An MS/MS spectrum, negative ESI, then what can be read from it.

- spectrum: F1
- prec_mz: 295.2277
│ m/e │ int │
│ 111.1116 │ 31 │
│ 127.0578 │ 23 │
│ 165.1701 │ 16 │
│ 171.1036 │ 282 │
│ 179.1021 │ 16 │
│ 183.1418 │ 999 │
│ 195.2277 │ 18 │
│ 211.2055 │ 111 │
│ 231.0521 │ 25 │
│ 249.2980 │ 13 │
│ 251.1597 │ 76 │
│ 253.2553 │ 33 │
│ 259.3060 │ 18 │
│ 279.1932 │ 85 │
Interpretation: Ion C18H31O3-, likely [M-H]- of C18H32O3; structure open. Much of the strong signal is not assigned to this ion. RT = 87.0 min CE 35.

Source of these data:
Listed for the study as a whole: Petroselinum crispum, blank sample
Acquired on: LTQ-FT (Thermo Fisher Scientific)
Run details: tissue: shoot; treatment: cultivation shelf grown; organism: Petroselinum crispum; cultivar: Paramount
Title: LC-MS analysis of parsley
